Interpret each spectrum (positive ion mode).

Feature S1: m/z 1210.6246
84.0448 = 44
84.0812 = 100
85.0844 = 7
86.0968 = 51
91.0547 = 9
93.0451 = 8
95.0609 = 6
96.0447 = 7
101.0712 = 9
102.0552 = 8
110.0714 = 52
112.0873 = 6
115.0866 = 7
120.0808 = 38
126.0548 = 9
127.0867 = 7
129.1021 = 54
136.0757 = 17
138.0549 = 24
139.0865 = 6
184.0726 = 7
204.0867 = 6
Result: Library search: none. Formula: undetermined. Small ions: 120.0808 C8H10N+, 115.0866 C5H11N2O+, 112.0873 C5H10N3+, 110.0714 C5H8N3+, 102.0552 C4H8NO2+, 101.0712 C4H9N2O+, 96.0447 C5H6NO+, 95.0609 C5H7N2+, 93.0451 C5H5N2+, 91.0547 C7H7+, 86.0968 C5H12N+, 84.0812 C5H10N+, 84.0448 C4H6NO+. RT = 362 s

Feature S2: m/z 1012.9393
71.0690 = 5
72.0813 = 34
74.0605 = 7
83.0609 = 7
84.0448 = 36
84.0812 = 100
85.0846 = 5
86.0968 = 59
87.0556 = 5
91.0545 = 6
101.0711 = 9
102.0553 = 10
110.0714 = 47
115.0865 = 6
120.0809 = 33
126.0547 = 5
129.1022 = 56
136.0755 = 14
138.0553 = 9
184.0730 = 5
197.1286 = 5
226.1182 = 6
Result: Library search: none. Formula: undetermined. Small ions: 138.0553 C7H8NO2+, 120.0809 C8H10N+, 115.0865 C5H11N2O+, 110.0714 C5H8N3+, 102.0553 C4H8NO2+, 101.0711 C4H9N2O+, 91.0545 C7H7+, 87.0556 C3H7N2O+, 86.0968 C5H12N+, 84.0812 C5H10N+, 84.0448 C4H6NO+, 83.0609 C4H7N2+, 74.0605 C3H8NO+, 72.0813 C4H10N+. RT = 363 s

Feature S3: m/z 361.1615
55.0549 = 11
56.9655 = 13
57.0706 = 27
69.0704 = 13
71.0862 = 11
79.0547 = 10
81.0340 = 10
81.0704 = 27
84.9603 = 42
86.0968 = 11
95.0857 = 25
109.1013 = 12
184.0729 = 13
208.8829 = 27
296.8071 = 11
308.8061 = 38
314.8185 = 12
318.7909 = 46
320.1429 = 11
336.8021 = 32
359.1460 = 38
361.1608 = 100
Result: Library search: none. Formula: undetermined. Small ions: 109.1013 C8H13+, 95.0857 C7H11+, 86.0968 C5H12N+, 81.0704 C6H9+, 81.0340 C5H5O+, 79.0547 C6H7+, 71.0862 C5H11+, 69.0704 C5H9+, 57.0706 C4H9+, 55.0549 C4H7+. RT = 364 s

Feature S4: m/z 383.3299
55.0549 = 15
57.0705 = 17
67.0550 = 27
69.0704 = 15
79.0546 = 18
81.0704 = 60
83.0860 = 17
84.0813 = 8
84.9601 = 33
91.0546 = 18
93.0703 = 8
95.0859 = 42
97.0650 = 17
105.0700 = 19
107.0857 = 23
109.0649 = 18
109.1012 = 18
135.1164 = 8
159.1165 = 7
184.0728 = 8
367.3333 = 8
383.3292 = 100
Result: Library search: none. Formula: undetermined. Small ions: 159.1165 C12H15+, 109.1012 C8H13+, 107.0857 C8H11+, 105.0700 C8H9+, 97.0650 C6H9O+, 95.0859 C7H11+, 93.0703 C7H9+, 91.0546 C7H7+, 84.0813 C5H10N+, 83.0860 C6H11+, 81.0704 C6H9+, 79.0546 C6H7+, 69.0704 C5H9+, 67.0550 C5H7+, 57.0705 C4H9+, 55.0549 C4H7+. RT = 364 s

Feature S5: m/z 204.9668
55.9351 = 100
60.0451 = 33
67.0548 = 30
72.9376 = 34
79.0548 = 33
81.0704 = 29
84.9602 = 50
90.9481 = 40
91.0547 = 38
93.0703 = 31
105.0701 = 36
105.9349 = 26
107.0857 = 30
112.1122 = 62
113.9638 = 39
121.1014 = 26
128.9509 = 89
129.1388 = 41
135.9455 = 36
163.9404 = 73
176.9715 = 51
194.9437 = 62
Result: Probably not a sample metabolite as such: iron adduct ion, FeC4H7NO5+. A better scan would help confirm this. RT = 419 s

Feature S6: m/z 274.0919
55.9352 = 14
57.0706 = 13 C4H9+
67.0548 = 28 C5H7+
69.0704 = 25 C5H9+
72.9378 = 14
79.0546 = 27 C6H7+
81.0703 = 31 C6H9+
84.9602 = 76
95.0858 = 13 C7H11+
97.0651 = 30 C6H9O+
121.0287 = 100 C7H5O2+
151.0390 = 12 C8H7O3+
167.0339 = 37 C8H7O4+
195.8954 = 14
197.0436 = 31
208.8827 = 24
232.9269 = 11
234.9513 = 26
251.8836 = 14
252.8724 = 12
256.8994 = 24
274.0922 = 23 C11H16NO7+ precursor
Result: Tentatively 5-N-Acetyl-2-deoxy-2,3-didehydro-neuraminic acid, CC(=O)NC1C(O)C=C(C(=O)O)OC1C(O)C(O)CO or a related isomer (C11H17NO8, [M+H-H2O]+). RT = 439 s.
Chance of each structure: 5-N-Acetyl-2-deoxy-2,3-didehydro-neuraminic acid, CC(=O)NC1C(O)C=C(C(=O)O)OC1C(O)C(O)CO as [M+H-H2O]+: 0.41; N-acetylneuraminate, CC(=O)NC1C(O)CC(O)(C(=O)O)OC1C(O)C(O)CO as [M+H-2H2O]+: 0.24; CC(=O)NC1C2CC(O)(OC1C(O)C(O)CO)C(=O)O2 as [M+H-H2O]+: 0.07; something else: 0.28

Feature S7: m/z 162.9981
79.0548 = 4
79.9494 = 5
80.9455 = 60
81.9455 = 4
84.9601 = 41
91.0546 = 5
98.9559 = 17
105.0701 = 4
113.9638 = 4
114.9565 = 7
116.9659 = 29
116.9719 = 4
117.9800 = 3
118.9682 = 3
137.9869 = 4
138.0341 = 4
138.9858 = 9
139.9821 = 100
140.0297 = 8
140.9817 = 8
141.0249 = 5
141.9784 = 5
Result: Reads as inorganic or metal-containing ion. RT = 450 s

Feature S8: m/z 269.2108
55.0550 = 28 C4H7+
57.0706 = 52 C4H9+
67.0549 = 50 C5H7+
69.0705 = 47 C5H9+
71.0861 = 36 C5H11+
79.0548 = 25 C6H7+
81.0704 = 71 C6H9+
83.0860 = 31 C6H11+
84.9600 = 23
93.0703 = 32 C7H9+
95.0859 = 74 C7H11+
97.1016 = 27 C7H13+
107.0857 = 26 C8H11+
109.1014 = 30 C8H13+
121.1014 = 21 C9H13+
135.1168 = 20 C10H15+
136.0618 = 42
188.8961 = 37
216.8908 = 100
244.8856 = 91
246.8826 = 23
251.2000 = 35
Result: The ion is C16H29O3+. RT = 450 s

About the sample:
Source: Mus musculus
Instrument: Q Exactive
Latitude and longitude as deposited: 35.19 N, 97.44 W
Material: heart slices
Extract: methanol-water (1:1)
Method: C8 column, positive mode, Q Exactive
Treatment: carnitine
Dataset: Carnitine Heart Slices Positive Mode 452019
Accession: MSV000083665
